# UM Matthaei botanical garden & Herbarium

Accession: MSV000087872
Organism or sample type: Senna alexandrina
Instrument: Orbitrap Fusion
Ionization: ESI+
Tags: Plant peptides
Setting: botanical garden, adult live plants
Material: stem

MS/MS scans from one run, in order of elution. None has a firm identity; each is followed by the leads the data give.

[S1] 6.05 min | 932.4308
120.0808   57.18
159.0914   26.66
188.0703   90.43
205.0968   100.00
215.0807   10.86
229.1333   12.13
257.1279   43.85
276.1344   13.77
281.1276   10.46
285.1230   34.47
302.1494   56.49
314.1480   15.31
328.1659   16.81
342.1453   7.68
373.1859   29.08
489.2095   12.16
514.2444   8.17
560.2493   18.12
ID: Small ions: 159.0914 C10H11N2+, 120.0808 C8H10N+. Commonly read as 159.0914 (tryptophan immonium), 120.0808 (phenylalanine immonium), though other structures fit. No formula scored well. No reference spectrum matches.

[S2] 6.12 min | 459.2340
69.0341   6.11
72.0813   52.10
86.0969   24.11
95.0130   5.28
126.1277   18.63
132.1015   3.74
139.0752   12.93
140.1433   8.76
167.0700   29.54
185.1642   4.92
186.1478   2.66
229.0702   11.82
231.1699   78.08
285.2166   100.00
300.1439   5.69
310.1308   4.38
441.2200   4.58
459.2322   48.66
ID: Small ions: 140.1433 C9H18N+, 126.1277 C8H16N+, 95.0130 C5H3O2+, 86.0969 C5H12N+, 72.0813 C4H10N+. Commonly read as 86.0969 (leucine or isoleucine immonium), though other structures fit. No formula scored well. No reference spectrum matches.

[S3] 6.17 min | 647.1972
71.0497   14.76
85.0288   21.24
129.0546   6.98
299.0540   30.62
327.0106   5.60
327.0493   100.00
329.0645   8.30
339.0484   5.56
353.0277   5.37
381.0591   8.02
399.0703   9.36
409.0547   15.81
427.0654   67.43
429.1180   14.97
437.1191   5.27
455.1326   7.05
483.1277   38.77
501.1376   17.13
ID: Small ions: 129.0546 C6H9O3+, 85.0288 C4H5O2+, 71.0497 C4H7O+. No formula scored well. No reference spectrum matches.

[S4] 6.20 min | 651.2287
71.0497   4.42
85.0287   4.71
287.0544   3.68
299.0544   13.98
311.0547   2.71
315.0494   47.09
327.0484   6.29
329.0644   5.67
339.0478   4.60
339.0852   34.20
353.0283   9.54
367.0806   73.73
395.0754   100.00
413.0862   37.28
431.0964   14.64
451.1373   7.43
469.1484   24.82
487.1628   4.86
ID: Ion formula probably C31H39O15+. A better scan would help confirm this. Estimated probability 0.62.
Assigned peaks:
  469.1484: C25H25O9+
  413.0862: C21H17O9+
  367.0806: C20H15O7+
  315.0494: C16H11O7+
  299.0544: C16H11O6+
  85.0287: C4H5O2+
  71.0497: C4H7O+

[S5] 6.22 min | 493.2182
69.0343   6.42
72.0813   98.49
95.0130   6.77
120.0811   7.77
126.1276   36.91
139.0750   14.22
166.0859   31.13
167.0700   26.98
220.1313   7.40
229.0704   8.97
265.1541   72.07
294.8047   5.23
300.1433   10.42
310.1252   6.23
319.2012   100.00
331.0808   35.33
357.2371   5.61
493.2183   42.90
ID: Small ions: 126.1276 C8H16N+, 120.0811 C8H10N+, 95.0130 C5H3O2+. No formula scored well. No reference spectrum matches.

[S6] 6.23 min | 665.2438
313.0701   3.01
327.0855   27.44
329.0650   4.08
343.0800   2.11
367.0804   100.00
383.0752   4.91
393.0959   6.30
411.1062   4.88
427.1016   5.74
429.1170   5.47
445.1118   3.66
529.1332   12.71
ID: Ion formula probably C32H41O15+. A better scan would help confirm this.

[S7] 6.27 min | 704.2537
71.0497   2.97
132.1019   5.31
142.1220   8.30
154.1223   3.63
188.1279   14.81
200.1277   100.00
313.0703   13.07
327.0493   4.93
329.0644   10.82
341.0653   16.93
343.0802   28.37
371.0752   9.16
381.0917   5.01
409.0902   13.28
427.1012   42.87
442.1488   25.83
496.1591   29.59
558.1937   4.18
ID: Ion C34H42NO15+, likely [M+H]+ of C34H41NO15; structure open. Estimated probability 0.71.
Assigned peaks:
  496.1591: C23H28O12+•
  442.1488: C23H24NO8+
  341.0653: C18H13O7+
  327.0493: C17H11O7+
  313.0703: C17H13O6+
  200.1277: C10H18NO3+
  188.1279: C9H18NO3+
  142.1220: C8H16NO+
  132.1019: C6H14NO2+

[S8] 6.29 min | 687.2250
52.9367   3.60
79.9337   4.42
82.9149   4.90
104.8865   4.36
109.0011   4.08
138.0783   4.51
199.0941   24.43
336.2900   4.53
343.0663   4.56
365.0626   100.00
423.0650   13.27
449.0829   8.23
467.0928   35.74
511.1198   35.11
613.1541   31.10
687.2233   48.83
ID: Ion C32H40NaO15+, likely [M+Na]+ of C32H40O15; structure open. Estimated probability 0.77.
Assigned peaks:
  687.2233: C32H40NaO15+ precursor
  613.1541: C28H30NaO14+
  365.0626: C18H14NaO7+
  343.0663: C14H15O10+
  199.0941: C8H16NaO4+

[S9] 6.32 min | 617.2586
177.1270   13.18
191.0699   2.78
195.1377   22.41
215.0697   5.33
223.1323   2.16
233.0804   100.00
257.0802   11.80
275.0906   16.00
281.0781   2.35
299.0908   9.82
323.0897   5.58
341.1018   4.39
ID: Ion C32H41O12+, likely [M+H]+ of C32H40O12; structure open. Estimated probability 0.86.
Assigned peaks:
  341.1018: C19H17O6+
  299.0908: C17H15O5+
  257.0802: C15H13O4+
  233.0804: C13H13O4+
  215.0697: C13H11O3+
  195.1377: C12H19O2+
  177.1270: C12H17O+

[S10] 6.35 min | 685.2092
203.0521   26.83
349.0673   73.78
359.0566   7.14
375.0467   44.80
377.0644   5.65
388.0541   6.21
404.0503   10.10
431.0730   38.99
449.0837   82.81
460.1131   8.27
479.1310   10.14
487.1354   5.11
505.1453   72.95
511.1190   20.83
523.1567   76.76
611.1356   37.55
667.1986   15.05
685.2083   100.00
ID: Ion formula probably C32H38NaO15+. Estimated probability 0.51.
Assigned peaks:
  685.2083: C32H38NaO15+ precursor
  667.1986: C32H36NaO14+
  523.1567: C26H28NaO10+
  487.1354: C26H24NaO8+
  479.1310: C24H24NaO9+
  449.0837: C22H18NaO9+
  431.0730: C22H16NaO8+
  404.0503: C20H13NaO8+•
  377.0644: C19H14NaO7+
  203.0521: C6H12NaO6+

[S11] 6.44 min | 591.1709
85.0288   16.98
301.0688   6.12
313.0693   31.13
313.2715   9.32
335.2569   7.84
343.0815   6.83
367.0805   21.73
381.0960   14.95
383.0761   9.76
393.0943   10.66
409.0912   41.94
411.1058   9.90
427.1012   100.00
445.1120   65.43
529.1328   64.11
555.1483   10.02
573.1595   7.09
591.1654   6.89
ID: Ion C28H31O14+, likely [M+H]+ of C28H30O14; structure open.

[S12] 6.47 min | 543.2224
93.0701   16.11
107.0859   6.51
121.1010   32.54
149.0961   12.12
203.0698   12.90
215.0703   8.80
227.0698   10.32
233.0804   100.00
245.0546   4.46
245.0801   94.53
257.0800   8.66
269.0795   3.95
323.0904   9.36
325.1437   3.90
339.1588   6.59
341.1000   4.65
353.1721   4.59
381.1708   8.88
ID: Small ions: 149.0961 C10H13O+, 121.1010 C9H13+, 107.0859 C8H11+, 93.0701 C7H9+. Candidate ion formulas, none certain: C30H31N4O6+ (score 0.16, explains 89%). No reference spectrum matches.

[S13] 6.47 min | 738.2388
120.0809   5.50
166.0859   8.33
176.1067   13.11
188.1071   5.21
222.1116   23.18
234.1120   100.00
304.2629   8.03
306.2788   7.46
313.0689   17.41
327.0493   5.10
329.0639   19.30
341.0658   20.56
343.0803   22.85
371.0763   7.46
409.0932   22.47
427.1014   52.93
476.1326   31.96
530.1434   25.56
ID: Small ions: 120.0809 C8H10N+. No formula scored well. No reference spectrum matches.

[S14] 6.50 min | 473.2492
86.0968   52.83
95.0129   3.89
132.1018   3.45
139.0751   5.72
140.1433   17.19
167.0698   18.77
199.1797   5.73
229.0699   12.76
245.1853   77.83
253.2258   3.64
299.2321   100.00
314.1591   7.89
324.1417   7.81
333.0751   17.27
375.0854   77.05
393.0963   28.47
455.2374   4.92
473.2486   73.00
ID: Small ions: 140.1433 C9H18N+, 86.0968 C5H12N+. Commonly read as 86.0968 (leucine or isoleucine immonium), though other structures fit. No formula scored well. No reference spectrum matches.

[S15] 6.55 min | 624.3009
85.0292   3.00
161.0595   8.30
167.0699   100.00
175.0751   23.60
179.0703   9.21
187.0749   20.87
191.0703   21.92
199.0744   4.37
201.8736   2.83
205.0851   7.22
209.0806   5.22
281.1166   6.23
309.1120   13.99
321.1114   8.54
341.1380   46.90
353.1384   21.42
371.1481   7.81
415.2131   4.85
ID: Ion C31H46NO12+, likely [M+NH4]+ of C31H42O12; structure open. Estimated probability 0.89.
Possible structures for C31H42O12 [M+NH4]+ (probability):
  CCCCOCC=Cc1cc(OC)c2c(c1)C(COC1OC(CO)C(O)C(O)C1O)C(c1cc(OC)c(O)c(OC)c1)O2 (in silico) 12%
  CCCCOCC=Cc1cc(OC)c2c(c1)C(CO)C(c1cc(OC)c(OC3OC(CO)C(O)C(O)C3O)c(OC)c1)O2 (in silico) 5%
  not listed 83%
Assigned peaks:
  415.2131: C24H31O6+
  341.1380: C20H21O5+
  309.1120: C19H17O4+
  281.1166: C18H17O3+
  209.0806: C11H13O4+
  205.0851: C12H13O3+
  191.0703: C11H11O3+
  187.0749: C12H11O2+
  179.0703: C10H11O3+
  175.0751: C11H11O2+
  167.0699: C9H11O3+
  161.0595: C10H9O2+

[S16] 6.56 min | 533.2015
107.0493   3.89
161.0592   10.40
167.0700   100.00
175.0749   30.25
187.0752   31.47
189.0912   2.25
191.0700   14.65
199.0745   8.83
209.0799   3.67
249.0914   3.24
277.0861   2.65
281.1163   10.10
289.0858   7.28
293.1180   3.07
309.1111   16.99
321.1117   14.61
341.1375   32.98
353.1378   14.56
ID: [M+H-H2O]+ of C27H34O12; a weak lead is COc1cc(C2Oc3c(OC)cc(C=CCO)cc3C2COC2OC(CO)C(O)C(O)C2O)cc(OC)c1O or something close to it. Estimated probability 0.51.
Assigned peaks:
  353.1378: C21H21O5+
  321.1117: C20H17O4+
  289.0858: C19H13O3+
  191.0700: C11H11O3+
  187.0752: C12H11O2+
  175.0749: C11H11O2+
  167.0700: C9H11O3+
  161.0592: C10H9O2+

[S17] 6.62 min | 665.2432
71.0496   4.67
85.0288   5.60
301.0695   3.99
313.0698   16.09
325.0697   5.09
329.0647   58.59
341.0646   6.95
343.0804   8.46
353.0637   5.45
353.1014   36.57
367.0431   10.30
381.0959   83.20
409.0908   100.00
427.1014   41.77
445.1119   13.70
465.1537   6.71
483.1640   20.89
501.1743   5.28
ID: Ion C32H41O15+, likely [M+H]+ of C32H40O15; structure open.

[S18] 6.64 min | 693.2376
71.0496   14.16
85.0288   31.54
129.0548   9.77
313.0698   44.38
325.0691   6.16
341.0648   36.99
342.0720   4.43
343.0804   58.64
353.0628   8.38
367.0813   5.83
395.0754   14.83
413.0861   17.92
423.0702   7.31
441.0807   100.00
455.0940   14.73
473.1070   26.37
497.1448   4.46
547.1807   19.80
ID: Losses from the precursor: C6H10O4 to 547.1807. Small ions: 129.0548 C6H9O3+, 85.0288 C4H5O2+, 71.0496 C4H7O+. No formula scored well. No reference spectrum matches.

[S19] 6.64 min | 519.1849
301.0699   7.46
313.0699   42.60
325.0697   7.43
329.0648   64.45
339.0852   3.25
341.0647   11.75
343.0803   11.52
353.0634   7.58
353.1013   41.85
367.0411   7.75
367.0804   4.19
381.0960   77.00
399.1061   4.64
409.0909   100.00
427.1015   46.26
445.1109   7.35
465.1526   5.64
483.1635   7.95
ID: Ion C26H31O11+, likely [M+H]+ of C26H30O11; structure open. Much of the strong signal is not assigned to this ion.

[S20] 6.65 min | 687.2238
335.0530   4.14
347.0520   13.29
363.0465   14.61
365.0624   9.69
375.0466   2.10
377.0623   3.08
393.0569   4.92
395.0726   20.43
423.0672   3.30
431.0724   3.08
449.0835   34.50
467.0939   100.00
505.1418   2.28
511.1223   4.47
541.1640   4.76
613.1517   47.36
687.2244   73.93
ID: Ion formula probably C32H40NaO15+.

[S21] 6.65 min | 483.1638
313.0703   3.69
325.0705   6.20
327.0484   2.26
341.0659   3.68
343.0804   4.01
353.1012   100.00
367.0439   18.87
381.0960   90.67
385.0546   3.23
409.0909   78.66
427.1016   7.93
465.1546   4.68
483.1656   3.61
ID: Ion formula probably C26H27O9+.

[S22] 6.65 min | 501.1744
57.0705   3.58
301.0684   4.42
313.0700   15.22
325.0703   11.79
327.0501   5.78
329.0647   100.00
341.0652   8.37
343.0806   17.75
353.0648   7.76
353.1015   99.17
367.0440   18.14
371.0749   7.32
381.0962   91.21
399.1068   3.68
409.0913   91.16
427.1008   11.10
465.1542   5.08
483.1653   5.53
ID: Ion formula probably C26H29O10+.

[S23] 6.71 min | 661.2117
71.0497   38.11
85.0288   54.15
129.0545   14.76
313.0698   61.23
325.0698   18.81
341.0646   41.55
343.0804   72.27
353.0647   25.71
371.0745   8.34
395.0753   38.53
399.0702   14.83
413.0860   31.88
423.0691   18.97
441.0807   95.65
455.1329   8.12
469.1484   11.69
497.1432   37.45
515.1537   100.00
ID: Ion C32H37O15+, likely [M+H]+ of C32H36O15; structure open.

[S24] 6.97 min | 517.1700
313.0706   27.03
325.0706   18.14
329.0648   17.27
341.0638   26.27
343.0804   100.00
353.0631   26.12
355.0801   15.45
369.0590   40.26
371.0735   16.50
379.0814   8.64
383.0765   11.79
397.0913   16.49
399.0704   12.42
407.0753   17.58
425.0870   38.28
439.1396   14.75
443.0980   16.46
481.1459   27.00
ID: Ion C26H29O11+, likely [M+H]+ of C26H28O11; structure open.

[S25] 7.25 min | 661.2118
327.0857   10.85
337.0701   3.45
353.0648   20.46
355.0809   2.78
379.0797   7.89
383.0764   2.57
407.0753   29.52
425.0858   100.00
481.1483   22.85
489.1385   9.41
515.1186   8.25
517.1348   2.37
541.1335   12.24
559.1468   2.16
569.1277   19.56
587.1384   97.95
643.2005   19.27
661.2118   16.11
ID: Ion formula probably C32H37O15+.
